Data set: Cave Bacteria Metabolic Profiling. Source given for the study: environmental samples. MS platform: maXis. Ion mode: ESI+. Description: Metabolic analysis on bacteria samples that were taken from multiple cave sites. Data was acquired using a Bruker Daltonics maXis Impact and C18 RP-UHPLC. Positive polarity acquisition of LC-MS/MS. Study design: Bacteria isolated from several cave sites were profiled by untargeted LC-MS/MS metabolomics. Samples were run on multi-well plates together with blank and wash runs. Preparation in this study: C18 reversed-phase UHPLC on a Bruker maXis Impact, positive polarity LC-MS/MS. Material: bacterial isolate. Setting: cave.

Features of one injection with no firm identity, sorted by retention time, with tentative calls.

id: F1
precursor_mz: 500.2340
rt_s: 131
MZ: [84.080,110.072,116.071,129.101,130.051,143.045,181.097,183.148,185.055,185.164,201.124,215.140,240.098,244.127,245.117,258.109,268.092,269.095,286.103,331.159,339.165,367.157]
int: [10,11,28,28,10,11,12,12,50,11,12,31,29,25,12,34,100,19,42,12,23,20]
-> By mass alone: 116.071 C5H10NO2+, 84.080 C5H10N+. No confident formula. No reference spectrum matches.

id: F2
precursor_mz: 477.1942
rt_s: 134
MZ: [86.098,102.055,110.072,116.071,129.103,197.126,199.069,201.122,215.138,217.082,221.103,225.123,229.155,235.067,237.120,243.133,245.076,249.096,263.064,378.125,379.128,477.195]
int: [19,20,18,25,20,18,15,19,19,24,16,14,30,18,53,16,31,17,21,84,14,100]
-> C20H30N4NaO8+; most likely C20H30N4O8 as [M+Na]+. No structure assigned. This ion alone may not settle the call.
Peak formulas, by exact mass: 477.195 = C20H30N4NaO8+ precursor; 378.125 = C15H21N3NaO7+; 129.103 = C6H13N2O+; 116.071 = C5H10NO2+; 110.072 = C5H8N3+; 102.055 = C4H8NO2+; 86.098 = C5H12N+

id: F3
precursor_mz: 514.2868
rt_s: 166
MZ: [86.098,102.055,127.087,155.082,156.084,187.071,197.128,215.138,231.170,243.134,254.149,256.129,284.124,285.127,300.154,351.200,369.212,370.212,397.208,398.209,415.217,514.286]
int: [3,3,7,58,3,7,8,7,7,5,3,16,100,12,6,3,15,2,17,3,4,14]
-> C23H40N5O8+; most likely C23H39N5O8 as [M+H]+. No structure assigned.
Peak formulas, by exact mass: 514.286 = C23H40N5O8+ precursor; 397.208 = C18H29N4O6+; 369.212 = C17H29N4O5+; 284.124 = C12H18N3O5+; 256.129 = C11H18N3O4+; 243.134 = C11H19N2O4+; 231.170 = C11H23N2O3+; 215.138 = C10H19N2O3+; 197.128 = C10H17N2O2+; 187.071 = C7H11N2O4+; 155.082 = C7H11N2O2+; 127.087 = C6H11N2O+

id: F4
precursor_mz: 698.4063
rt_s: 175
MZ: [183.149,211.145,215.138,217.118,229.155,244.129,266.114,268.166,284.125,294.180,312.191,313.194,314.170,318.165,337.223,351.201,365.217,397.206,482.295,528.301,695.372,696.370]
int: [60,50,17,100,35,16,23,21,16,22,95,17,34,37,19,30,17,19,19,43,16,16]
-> C32H56N7O10+; most likely C32H55N7O10 as [M+H]+. No structure assigned.
Peak formulas, by exact mass: 268.166 = C13H22N3O3+; 229.155 = C11H21N2O3+; 215.138 = C10H19N2O3+; 211.145 = C11H19N2O2+; 183.149 = C10H19N2O+

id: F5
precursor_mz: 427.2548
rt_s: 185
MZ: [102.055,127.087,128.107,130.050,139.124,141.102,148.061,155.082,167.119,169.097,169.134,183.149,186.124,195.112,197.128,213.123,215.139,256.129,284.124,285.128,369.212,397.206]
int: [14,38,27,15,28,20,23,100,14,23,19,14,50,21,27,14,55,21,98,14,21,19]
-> By mass alone: 139.124 C8H15N2+, 102.055 C4H8NO2+. No confident formula. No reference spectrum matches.

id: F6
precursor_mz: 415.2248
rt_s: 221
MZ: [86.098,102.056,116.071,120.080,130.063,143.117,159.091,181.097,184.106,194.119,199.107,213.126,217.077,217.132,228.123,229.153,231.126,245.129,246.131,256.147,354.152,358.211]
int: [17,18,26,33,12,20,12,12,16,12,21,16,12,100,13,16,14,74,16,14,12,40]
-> By mass alone: 116.071 C5H10NO2+, 102.056 C4H8NO2+, 86.098 C5H12N+. Often a marker: 86.098 (leucine or isoleucine immonium); isomers are possible. Candidate ion formulas, none certain: C23H31N2O5+ (91% of fragment height). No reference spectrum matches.

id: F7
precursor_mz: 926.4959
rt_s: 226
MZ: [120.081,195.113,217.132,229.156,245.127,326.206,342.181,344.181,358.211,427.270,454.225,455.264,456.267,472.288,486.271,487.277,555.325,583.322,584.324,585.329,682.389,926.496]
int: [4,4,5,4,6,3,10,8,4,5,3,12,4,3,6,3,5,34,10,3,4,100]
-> C45H68N9O12+; most likely C45H67N9O12 as [M+H]+. No structure assigned. A better scan would help confirm this.
Peak formulas, by exact mass: 926.496 = C45H68N9O12+ precursor; 229.156 = C11H21N2O3+; 195.113 = C10H15N2O2+; 120.081 = C8H10N+

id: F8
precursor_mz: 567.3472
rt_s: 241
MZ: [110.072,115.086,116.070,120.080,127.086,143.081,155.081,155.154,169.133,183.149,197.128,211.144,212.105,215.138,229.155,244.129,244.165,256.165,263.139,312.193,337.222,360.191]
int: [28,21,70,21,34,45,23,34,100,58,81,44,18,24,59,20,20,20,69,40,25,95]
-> By mass alone: 155.154 C9H19N2+, 116.070 C5H10NO2+, 115.086 C5H11N2O+. No confident formula. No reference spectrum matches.

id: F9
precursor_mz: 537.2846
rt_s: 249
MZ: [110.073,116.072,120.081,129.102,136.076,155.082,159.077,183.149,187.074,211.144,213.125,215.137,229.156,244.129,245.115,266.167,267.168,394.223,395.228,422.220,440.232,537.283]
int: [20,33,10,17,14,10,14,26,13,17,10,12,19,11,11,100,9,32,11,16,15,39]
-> By mass alone: 116.072 C5H10NO2+. No confident formula. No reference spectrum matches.

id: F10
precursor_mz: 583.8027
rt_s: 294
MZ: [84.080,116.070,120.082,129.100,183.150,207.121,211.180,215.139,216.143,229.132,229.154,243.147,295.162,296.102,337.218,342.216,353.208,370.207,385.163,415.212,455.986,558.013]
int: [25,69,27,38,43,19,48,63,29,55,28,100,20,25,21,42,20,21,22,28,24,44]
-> By mass alone: 116.070 C5H10NO2+, 84.080 C5H10N+. Often a marker: 84.080 (lysine or pipecolate immonium); isomers are possible. No confident formula. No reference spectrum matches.

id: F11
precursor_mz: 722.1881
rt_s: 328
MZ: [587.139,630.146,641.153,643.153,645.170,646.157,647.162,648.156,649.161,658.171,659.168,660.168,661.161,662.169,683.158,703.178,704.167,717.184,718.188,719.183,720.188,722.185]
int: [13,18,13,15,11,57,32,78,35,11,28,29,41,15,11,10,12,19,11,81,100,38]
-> Losses from the precursor: C2H4O2 to 662.169, CH2O2 + H2O to 658.171, C2H5NO2 to 647.162. No confident formula. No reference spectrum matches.

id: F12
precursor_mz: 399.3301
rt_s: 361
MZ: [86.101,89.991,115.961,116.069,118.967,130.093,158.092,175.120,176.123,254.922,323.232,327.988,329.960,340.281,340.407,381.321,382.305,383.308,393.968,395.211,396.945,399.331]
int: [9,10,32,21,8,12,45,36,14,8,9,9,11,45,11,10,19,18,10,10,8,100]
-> Best ion formula, uncertain: C21H43N4O3+.

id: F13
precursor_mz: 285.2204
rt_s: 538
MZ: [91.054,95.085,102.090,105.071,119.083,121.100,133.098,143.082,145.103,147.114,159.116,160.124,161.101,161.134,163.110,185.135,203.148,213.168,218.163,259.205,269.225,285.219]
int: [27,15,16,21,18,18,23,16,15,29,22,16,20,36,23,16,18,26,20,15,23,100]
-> Best ion formula, uncertain: C20H29O+.

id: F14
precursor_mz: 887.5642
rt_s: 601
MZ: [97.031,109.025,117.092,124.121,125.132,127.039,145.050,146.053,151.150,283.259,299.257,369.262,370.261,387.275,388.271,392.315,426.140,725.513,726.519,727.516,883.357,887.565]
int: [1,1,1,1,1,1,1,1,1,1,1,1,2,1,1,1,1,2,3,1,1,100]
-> Losses from the precursor: C6H10O5 to 725.513. By mass alone: 151.150 C11H19+, 125.132 C9H17+. No confident formula. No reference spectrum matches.

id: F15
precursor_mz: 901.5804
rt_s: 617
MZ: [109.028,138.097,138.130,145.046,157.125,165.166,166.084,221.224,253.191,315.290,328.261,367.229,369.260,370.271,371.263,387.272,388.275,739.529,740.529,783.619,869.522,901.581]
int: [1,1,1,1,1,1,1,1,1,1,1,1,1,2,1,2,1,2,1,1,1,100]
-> Losses from the precursor: C6H10O5 to 739.529. By mass alone: 165.166 C12H21+. No confident formula. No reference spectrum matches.
